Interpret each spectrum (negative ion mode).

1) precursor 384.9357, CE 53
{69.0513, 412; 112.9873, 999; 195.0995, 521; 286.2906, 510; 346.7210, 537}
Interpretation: Probably not a sample metabolite as such: salt cluster ion, C6O6F9Na2-. This scan alone may not settle the call. (p = 0.94). Retention time: 696 s.

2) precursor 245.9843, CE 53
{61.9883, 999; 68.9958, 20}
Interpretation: Candidate ion formulas, none certain: C4H9NO7PS- 0.27. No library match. Retention time: 660 s.

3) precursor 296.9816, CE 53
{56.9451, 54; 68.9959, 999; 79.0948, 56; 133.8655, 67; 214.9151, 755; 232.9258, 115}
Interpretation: Likely inorganic or metal-containing ion. (p = 0.80). Retention time: 699 s.

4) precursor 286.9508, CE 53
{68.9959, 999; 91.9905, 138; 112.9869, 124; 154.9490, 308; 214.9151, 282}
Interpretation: Best ion formula, uncertain: C4H8NaO9S2-. This ion alone may not settle the call. (p = 0.62). Retention time: 702 s.
Peaks: 154.9490 C2H3O4S2-; 68.9959 CH2NaO2-

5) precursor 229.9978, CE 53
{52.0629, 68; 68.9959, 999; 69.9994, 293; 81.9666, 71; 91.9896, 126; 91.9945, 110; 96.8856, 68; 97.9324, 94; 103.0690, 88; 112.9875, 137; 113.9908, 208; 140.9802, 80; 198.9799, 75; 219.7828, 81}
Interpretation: Best ion formula, uncertain: C4H3F6O4-. What was isolated is the M+1 isotope of that ion. (p = 0.68). Retention time: 651 s.

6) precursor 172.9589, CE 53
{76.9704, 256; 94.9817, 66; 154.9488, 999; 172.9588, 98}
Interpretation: Likely inorganic or metal-containing ion. (p = 0.80). Retention time: 654 s.

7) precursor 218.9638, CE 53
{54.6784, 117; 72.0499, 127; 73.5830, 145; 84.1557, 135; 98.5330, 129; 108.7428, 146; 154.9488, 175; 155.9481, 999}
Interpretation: Best ion formula, uncertain: C3H7O7S2-. This scan alone may not settle the call. Some main peaks are unassigned, so the spectrum may be mixed. Retention time: 674 s.

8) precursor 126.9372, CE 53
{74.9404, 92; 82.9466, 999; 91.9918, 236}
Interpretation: Likely inorganic or metal-containing ion. This scan alone may not settle the call. (p = 0.78). Retention time: 657 s.

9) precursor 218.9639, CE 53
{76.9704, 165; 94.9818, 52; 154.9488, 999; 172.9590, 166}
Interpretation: Best ion formula, uncertain: C3H7O7S2-. (p = 0.79). Retention time: 657 s.
Peaks: 172.9590 C2H5O5S2- loss of CH2O2; 154.9488 C2H3O4S2- loss of CH2O2 + H2O; 94.9818 CH3O3S-; 76.9704 CHO2S-

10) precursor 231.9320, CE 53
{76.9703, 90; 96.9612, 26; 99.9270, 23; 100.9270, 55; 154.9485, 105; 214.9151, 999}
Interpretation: Likely inorganic or metal-containing ion. (p = 0.80). Retention time: 645 s.

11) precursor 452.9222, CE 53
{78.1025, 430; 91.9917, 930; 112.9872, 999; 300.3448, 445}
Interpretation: Likely inorganic or metal-containing ion. This scan alone may not settle the call. (p = 0.78). Retention time: 677 s.

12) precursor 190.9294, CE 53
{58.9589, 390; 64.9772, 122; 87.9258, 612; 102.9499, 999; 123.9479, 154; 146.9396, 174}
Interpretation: Likely inorganic or metal-containing ion. (p = 0.80). Retention time: 667 s.

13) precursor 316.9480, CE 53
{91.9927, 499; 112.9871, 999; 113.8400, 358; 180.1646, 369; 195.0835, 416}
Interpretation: Probably not a sample metabolite as such: salt cluster ion, C5HO6F6Na2-. This scan alone may not settle the call. (p = 0.93). Retention time: 690 s.

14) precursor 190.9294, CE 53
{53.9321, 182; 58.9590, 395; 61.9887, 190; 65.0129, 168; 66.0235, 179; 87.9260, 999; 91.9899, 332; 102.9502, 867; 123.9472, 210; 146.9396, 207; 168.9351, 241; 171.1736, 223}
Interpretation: Likely inorganic or metal-containing ion. (p = 0.80). Retention time: 693 s.

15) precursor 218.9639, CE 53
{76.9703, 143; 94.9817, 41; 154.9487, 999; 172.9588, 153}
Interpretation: Best ion formula, uncertain: C3H7O7S2-. (p = 0.79). Retention time: 702 s.
Peaks: 172.9588 C2H5O5S2- loss of CH2O2; 154.9487 C2H3O4S2- loss of CH2O2 + H2O; 94.9817 CH3O3S-; 76.9703 CHO2S-

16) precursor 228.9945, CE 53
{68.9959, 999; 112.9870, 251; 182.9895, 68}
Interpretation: Best ion formula, uncertain: C4H3F6O4-. (p = 0.84). Retention time: 663 s.
Peaks: 182.9895 C3HF6O2- loss of CH2O2; 68.9959 CF3-

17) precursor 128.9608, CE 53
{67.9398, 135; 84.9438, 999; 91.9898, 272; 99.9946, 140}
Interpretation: Likely inorganic or metal-containing ion. (p = 0.65) The spectrum may be mixed. Retention time: 703 s.

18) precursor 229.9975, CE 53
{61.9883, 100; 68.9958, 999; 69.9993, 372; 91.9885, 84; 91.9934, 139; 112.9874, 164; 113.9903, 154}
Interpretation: Composition C4H3F6O4-; not identified further. What was isolated is the M+1 isotope of that ion. (p = 0.90). Retention time: 676 s.

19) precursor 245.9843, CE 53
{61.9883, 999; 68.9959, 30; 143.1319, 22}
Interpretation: Candidate ion formulas, none certain: C4H9NO7PS- 0.18. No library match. Retention time: 683 s.

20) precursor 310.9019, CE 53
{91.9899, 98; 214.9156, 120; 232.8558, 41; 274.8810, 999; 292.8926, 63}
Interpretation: Likely inorganic or metal-containing ion. (p = 0.80). Retention time: 661 s.

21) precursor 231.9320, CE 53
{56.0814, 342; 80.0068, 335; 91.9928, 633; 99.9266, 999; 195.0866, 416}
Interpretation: Likely inorganic or metal-containing ion. This scan alone may not settle the call. (p = 0.78). Retention time: 677 s.

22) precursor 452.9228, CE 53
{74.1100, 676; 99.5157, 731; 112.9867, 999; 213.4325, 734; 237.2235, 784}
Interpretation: Likely inorganic or metal-containing ion. This scan alone may not settle the call. (p = 0.78). Retention time: 702 s.

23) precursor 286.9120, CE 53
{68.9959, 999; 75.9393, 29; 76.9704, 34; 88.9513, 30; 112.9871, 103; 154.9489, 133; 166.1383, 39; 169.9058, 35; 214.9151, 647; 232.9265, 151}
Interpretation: Likely inorganic or metal-containing ion. (p = 0.80) The spectrum may be mixed. Retention time: 661 s.

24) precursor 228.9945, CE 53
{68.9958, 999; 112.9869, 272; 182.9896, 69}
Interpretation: Best ion formula, uncertain: C4H3F6O4-. (p = 0.84). Retention time: 686 s.
Peaks: 182.9896 C3HF6O2- loss of CH2O2; 68.9958 CF3-

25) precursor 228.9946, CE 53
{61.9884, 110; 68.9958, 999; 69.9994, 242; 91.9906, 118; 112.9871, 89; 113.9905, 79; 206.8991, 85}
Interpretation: Composition C4H3F6O4-; not identified further. Class: Organooxygen compounds. This scan alone may not settle the call. (p = 0.97). Retention time: 699 s.
Peaks: 68.9958 CF3-

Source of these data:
MS platform: Thermo Q Exactive Orbitrap
Study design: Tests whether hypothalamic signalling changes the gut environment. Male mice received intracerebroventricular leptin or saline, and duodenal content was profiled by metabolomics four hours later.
This injection: run type: blank
Study: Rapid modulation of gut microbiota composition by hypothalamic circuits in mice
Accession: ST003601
